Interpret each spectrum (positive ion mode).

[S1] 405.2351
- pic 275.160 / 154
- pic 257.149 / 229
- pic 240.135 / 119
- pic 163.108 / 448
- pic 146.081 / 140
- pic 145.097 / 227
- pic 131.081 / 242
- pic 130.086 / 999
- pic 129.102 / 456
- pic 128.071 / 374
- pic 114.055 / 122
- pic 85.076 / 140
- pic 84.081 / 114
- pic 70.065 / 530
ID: By mass alone: 163.108 C6H15N2O3+, 146.081 C6H12NO3+, 145.097 C6H13N2O2+, 131.081 C5H11N2O2+, 130.086 C6H12NO2+, 129.102 C6H13N2O+, 128.071 C6H10NO2+, 114.055 C5H8NO2+, 85.076 C4H9N2+, 84.081 C5H10N+, 70.065 C4H8N+. Commonly read as 70.065 (proline immonium), though other structures fit. No formula scored well. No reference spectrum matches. It comes off at 3.4 min.

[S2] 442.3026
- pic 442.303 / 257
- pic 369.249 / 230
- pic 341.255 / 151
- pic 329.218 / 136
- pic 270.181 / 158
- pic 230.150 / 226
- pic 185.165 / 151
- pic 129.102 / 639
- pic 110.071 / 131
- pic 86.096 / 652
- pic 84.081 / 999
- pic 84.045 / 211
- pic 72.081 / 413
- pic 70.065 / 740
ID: By mass alone: 129.102 C6H13N2O+, 110.071 C5H8N3+, 86.096 C5H12N+, 84.081 C5H10N+, 84.045 C4H6NO+, 72.081 C4H10N+, 70.065 C4H8N+. Commonly read as 86.096 (leucine or isoleucine immonium), 84.081 (lysine or pipecolate immonium), 84.045 (glutamate or glutamine fragment), though other structures fit. Candidate ion formulas, none certain: C21H40N5O5+, score 0.39. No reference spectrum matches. It comes off at 3.4 min.

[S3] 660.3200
- pic 244.093 / 348 "C9H14N3O5+"
- pic 243.134 / 257 "C11H19N2O4+"
- pic 243.109 / 592 "C9H15N4O4+"
- pic 226.082 / 395 "C9H12N3O4+"
- pic 157.097 / 356 "C7H13N2O2+"
- pic 133.061 / 449 "C4H9N2O3+"
- pic 132.102 / 296 "C6H14NO2+"
- pic 132.077 / 524 "C4H10N3O2+"
- pic 129.102 / 999 "C6H13N2O+"
- pic 129.066 / 253 "C5H9N2O2+"
- pic 87.055 / 573 "C3H7N2O+"
- pic 86.096 / 386 "C5H12N+"
- pic 84.044 / 354 "C4H6NO+"
- pic 72.081 / 639 "C4H10N+"
ID: C27H46N7O12+; most likely C27H45N7O12 as [M+H]+. No structure assigned. Class: Carboxylic acids and derivatives. It comes off at 3.5 min.

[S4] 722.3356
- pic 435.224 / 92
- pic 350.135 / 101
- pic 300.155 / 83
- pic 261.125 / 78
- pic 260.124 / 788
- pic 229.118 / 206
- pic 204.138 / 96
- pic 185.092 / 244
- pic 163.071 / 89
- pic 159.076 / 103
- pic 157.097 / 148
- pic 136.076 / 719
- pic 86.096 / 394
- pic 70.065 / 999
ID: By mass alone: 159.076 C6H11N2O3+, 157.097 C7H13N2O2+, 136.076 C8H10NO+, 86.096 C5H12N+, 70.065 C4H8N+. Commonly read as 136.076 (tyrosine immonium), 86.096 (leucine or isoleucine immonium), 70.065 (proline immonium), though other structures fit. No formula scored well. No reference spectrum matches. It comes off at 3.5 min.

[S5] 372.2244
- pic 372.224 / 452 "precursor"
- pic 337.187 / 77 "C16H25N4O4+ (loss of H2O + NH3)"
- pic 275.171 / 71 "C11H23N4O4+ (loss of C5H7NO)"
- pic 258.144 / 183 "C11H20N3O4+ (loss of C5H10N2O)"
- pic 257.161 / 109 "C11H21N4O3+ (loss of C5H9NO2)"
- pic 226.119 / 438 "C10H16N3O3+ (loss of C6H14N2O2)"
- pic 198.124 / 147 "C9H16N3O2+ (loss of C7H14N2O3)"
- pic 147.113 / 72 "C6H15N2O2+"
- pic 130.086 / 57 "C6H12NO2+"
- pic 129.102 / 175 "C6H13N2O+"
- pic 129.066 / 59 "C5H9N2O2+"
- pic 115.087 / 348 "C5H11N2O+"
- pic 84.081 / 94 "C5H10N+"
- pic 70.065 / 999 "C4H8N+"
ID: Tentatively prolylglutaminyllysine, NCCCCC(NC(=O)C(CCC(N)=O)NC(=O)C1CCCN1)C(=O)O or a related isomer (C16H29N5O5, [M+H]+). Class: Polypeptides. It comes off at 3.4 min.
Ranked candidates for C16H29N5O5 [M+H]+: prolylglutaminyllysine, NCCCCC(NC(=O)C(CCC(N)=O)NC(=O)C1CCCN1)C(=O)O (52%) | not listed (48%)

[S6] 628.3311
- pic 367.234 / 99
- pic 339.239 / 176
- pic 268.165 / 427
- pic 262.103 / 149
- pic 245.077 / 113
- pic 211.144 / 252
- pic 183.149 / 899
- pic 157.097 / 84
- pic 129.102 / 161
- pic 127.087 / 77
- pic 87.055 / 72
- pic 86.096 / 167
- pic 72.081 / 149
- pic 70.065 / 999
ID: By mass alone: 157.097 C7H13N2O2+, 129.102 C6H13N2O+, 127.087 C6H11N2O+, 87.055 C3H7N2O+, 86.096 C5H12N+, 72.081 C4H10N+, 70.065 C4H8N+. Commonly read as 86.096 (leucine or isoleucine immonium), 70.065 (proline immonium), though other structures fit. No formula scored well. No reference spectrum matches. It comes off at 3.4 min.

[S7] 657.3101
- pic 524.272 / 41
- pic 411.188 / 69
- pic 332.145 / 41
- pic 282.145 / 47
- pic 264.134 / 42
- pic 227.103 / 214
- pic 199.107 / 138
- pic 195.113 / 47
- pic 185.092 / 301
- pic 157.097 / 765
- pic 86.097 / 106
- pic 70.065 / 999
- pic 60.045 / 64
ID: By mass alone: 157.097 C7H13N2O2+, 86.097 C5H12N+, 70.065 C4H8N+, 60.045 C2H6NO+. Commonly read as 70.065 (proline immonium), though other structures fit. No formula scored well. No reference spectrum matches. It comes off at 3.4 min.

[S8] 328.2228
- pic 328.223 / 109 "precursor"
- pic 230.158 / 64
- pic 229.155 / 999 "C11H21N2O3+ (loss of C5H9NO)"
- pic 197.128 / 134 "C10H17N2O2+ (loss of C6H13NO2)"
- pic 169.133 / 139 "C9H17N2O+ (loss of C7H13NO3)"
- pic 72.081 / 181 "C4H10N+"
- pic 70.065 / 873 "C4H8N+"
ID: Tentatively Diprotin B, CC(C)CC(NC(=O)C1CCCN1C(=O)C(N)C(C)C)C(=O)O or a related isomer (C16H29N3O4, [M+H]+). Class: Carboxylic acids and derivatives. It comes off at 3.5 min.
Ranked candidates for C16H29N3O4 [M+H]+: Diprotin B, CC(C)CC(NC(=O)C1CCCN1C(=O)C(N)C(C)C)C(=O)O (30%) | CCC(C)C(NC(=O)C1CCCN1C(=O)C(N)C(C)C)C(=O)O (11%) | not listed (59%)

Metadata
Sample origin: Escherichia coli
Acquired on: Q Exactive
Preparation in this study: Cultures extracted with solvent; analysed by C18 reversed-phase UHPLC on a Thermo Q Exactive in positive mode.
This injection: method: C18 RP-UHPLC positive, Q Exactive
Dataset: cheese cultures - Jan 2018
